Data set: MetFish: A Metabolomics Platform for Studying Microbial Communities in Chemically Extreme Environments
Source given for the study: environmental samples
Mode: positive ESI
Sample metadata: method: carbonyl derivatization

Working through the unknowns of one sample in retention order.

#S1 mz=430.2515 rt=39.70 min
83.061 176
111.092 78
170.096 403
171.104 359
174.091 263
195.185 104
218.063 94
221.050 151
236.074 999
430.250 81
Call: Best ion formula, uncertain: C24H36N3O2S+.
Peak assignments: 430.250: C24H36N3O2S+ precursor; 195.185: C12H23N2+; 170.096: C12H12N+; 111.092: C6H11N2+; 83.061: C4H7N2+

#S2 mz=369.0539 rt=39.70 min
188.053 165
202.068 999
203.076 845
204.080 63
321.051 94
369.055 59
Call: Likely formula C19H16N2S3 ([M+H]+, ion C19H17N2S3+).
Peak assignments: 369.055: C19H17N2S3+ precursor; 321.051: C18H13N2S2+ (loss of CH4S); 202.068: C12H12NS+; 188.053: C11H10NS+

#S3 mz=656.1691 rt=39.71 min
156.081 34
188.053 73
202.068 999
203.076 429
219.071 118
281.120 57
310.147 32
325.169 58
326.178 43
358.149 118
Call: Ranked ion formulas (unconfirmed): C33H31NNaO12+ (100% of fragment height).

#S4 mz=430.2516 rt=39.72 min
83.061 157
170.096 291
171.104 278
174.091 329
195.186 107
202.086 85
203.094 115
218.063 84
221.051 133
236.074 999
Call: Best ion formula, uncertain: C24H36N3O2S+.
Peak assignments: 202.086: C12H12NO2+; 195.186: C12H23N2+; 170.096: C12H12N+; 83.061: C4H7N2+

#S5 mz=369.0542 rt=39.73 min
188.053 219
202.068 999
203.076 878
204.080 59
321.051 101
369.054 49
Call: Likely formula C19H16N2S3 ([M+H]+, ion C19H17N2S3+).
Peak assignments: 369.054: C19H17N2S3+ precursor; 321.051: C18H13N2S2+ (loss of CH4S); 202.068: C12H12NS+; 188.053: C11H10NS+

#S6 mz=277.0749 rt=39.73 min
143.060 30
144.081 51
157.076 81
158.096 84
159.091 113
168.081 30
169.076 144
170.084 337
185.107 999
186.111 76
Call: Probably not a sample metabolite as such: calcium adduct ion, CaC14H13N4+.

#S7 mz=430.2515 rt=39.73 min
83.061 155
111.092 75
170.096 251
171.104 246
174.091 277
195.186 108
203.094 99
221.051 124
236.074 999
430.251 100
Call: Best ion formula, uncertain: C24H36N3O2S+.
Peak assignments: 430.251: C24H36N3O2S+ precursor; 195.186: C12H23N2+; 170.096: C12H12N+; 111.092: C6H11N2+; 83.061: C4H7N2+

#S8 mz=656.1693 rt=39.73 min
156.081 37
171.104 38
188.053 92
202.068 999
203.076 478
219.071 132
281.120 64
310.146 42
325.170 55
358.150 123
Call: No confident match or formula.

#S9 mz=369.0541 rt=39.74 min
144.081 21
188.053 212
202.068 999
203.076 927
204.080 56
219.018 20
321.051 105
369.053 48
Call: Likely formula C19H16N2S3 ([M+H]+, ion C19H17N2S3+).
Peak assignments: 369.053: C19H17N2S3+ precursor; 321.051: C18H13N2S2+ (loss of CH4S); 202.068: C12H12NS+; 188.053: C11H10NS+

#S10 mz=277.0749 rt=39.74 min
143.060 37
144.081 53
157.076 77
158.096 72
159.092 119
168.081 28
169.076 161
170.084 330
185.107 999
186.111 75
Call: Probably not a sample metabolite as such: calcium adduct ion, CaC14H13N4+.

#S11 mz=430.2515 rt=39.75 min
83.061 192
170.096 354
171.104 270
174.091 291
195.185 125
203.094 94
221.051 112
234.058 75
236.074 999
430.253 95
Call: Best ion formula, uncertain: C24H36N3O2S+.
Peak assignments: 430.253: C24H36N3O2S+ precursor; 195.185: C12H23N2+; 170.096: C12H12N+; 83.061: C4H7N2+

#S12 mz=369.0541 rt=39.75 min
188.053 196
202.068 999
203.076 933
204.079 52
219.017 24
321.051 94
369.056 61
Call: Likely formula C19H16N2S3 ([M+H]+, ion C19H17N2S3+).
Peak assignments: 369.056: C19H17N2S3+ precursor; 321.051: C18H13N2S2+ (loss of CH4S); 202.068: C12H12NS+; 188.053: C11H10NS+

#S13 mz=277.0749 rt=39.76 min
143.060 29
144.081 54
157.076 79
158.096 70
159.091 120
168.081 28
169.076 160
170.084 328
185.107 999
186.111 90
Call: Probably not a sample metabolite as such: calcium adduct ion, CaC14H13N4+.

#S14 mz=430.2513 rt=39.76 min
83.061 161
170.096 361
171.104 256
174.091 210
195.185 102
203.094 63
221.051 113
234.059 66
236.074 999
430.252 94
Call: Best ion formula, uncertain: C24H36N3O2S+.
Peak assignments: 430.252: C24H36N3O2S+ precursor; 234.059: C12H12NO2S+; 195.185: C12H23N2+; 170.096: C12H12N+; 83.061: C4H7N2+

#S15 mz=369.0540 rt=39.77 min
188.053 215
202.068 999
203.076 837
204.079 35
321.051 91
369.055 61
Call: Likely formula C19H16N2S3 ([M+H]+, ion C19H17N2S3+).
Peak assignments: 369.055: C19H17N2S3+ precursor; 321.051: C18H13N2S2+ (loss of CH4S); 202.068: C12H12NS+; 188.053: C11H10NS+

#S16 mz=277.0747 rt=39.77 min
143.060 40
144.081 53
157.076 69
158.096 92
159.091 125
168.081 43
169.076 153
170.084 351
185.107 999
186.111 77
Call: Probably not a sample metabolite as such: calcium adduct ion, CaC14H13N4+.

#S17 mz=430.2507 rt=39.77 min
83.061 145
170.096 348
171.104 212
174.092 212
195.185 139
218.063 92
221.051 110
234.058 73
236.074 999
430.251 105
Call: Best ion formula, uncertain: C24H36N3O2S+.
Peak assignments: 430.251: C24H36N3O2S+ precursor; 195.185: C12H23N2+; 170.096: C12H12N+; 83.061: C4H7N2+

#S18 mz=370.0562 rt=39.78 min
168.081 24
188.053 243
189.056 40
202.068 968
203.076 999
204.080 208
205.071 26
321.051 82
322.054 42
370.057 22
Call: Likely formula C19H16N2S3 ([M+H]+, ion C19H17N2S3+). The selected precursor is its M+1 isotope peak.

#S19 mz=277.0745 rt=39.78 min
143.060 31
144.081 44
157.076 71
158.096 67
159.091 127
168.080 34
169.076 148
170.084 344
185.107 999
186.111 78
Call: Probably not a sample metabolite as such: calcium adduct ion, CaC14H13N4+.

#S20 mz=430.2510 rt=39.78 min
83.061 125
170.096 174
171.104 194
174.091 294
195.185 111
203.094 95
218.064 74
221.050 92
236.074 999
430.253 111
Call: Best ion formula, uncertain: C24H36N3O2S+.
Peak assignments: 430.253: C24H36N3O2S+ precursor; 218.064: C12H12NOS+; 195.185: C12H23N2+; 170.096: C12H12N+; 83.061: C4H7N2+

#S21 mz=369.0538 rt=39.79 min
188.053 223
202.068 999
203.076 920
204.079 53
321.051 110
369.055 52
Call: Likely formula C19H16N2S3 ([M+H]+, ion C19H17N2S3+).
Peak assignments: 369.055: C19H17N2S3+ precursor; 321.051: C18H13N2S2+ (loss of CH4S); 202.068: C12H12NS+; 188.053: C11H10NS+

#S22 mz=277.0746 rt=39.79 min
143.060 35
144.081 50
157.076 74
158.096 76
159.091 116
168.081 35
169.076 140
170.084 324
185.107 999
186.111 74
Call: Probably not a sample metabolite as such: calcium adduct ion, CaC14H13N4+.

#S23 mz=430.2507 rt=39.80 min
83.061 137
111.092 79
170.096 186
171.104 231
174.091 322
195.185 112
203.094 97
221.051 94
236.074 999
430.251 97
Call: Best ion formula, uncertain: C24H36N3O2S+.
Peak assignments: 430.251: C24H36N3O2S+ precursor; 195.185: C12H23N2+; 170.096: C12H12N+; 111.092: C6H11N2+; 83.061: C4H7N2+

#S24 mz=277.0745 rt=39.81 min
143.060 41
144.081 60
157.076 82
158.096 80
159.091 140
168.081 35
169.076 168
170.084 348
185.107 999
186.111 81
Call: Probably not a sample metabolite as such: calcium adduct ion, CaC14H13N4+.

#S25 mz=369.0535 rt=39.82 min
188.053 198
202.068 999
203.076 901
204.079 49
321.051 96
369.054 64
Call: Likely formula C19H16N2S3 ([M+H]+, ion C19H17N2S3+). Class: Benzothiazoles.
Peak assignments: 369.054: C19H17N2S3+ precursor; 321.051: C18H13N2S2+ (loss of CH4S); 202.068: C12H12NS+; 188.053: C11H10NS+

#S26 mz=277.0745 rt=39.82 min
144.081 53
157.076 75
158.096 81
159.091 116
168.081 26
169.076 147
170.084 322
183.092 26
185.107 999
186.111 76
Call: Probably not a sample metabolite as such: calcium adduct ion, CaC14H13N4+.

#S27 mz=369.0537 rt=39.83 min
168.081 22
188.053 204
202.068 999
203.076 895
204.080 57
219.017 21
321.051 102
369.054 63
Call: Likely formula C19H16N2S3 ([M+H]+, ion C19H17N2S3+).
Peak assignments: 369.054: C19H17N2S3+ precursor; 321.051: C18H13N2S2+ (loss of CH4S); 202.068: C12H12NS+; 188.053: C11H10NS+

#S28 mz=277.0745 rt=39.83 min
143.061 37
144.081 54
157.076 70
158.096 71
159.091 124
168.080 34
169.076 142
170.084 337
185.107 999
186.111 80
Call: Probably not a sample metabolite as such: calcium adduct ion, CaC14H13N4+.

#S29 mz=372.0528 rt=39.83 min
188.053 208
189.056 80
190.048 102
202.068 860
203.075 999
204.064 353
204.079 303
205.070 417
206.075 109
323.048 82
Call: Ranked ion formulas (unconfirmed): C18H14NO6S+ (96% of fragment height).

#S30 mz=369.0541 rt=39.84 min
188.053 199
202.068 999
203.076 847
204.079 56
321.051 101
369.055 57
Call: Likely formula C19H16N2S3 ([M+H]+, ion C19H17N2S3+).
Peak assignments: 369.055: C19H17N2S3+ precursor; 321.051: C18H13N2S2+ (loss of CH4S); 202.068: C12H12NS+; 188.053: C11H10NS+

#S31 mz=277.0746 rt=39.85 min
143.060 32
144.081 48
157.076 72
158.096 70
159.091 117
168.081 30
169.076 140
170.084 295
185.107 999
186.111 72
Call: Probably not a sample metabolite as such: calcium adduct ion, CaC14H13N4+.

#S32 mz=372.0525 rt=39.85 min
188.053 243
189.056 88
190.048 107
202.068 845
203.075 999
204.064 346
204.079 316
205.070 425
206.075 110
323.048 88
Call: Ranked ion formulas (unconfirmed): C18H14NO6S+ (97% of fragment height).

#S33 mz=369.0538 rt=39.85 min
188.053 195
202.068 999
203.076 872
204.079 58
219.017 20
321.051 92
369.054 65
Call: Likely formula C19H16N2S3 ([M+H]+, ion C19H17N2S3+). Class: Benzothiazoles.
Peak assignments: 369.054: C19H17N2S3+ precursor; 321.051: C18H13N2S2+ (loss of CH4S); 202.068: C12H12NS+; 188.053: C11H10NS+

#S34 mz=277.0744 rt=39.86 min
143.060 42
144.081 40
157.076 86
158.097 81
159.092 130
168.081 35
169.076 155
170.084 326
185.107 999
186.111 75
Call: Probably not a sample metabolite as such: calcium adduct ion, CaC14H13N4+.
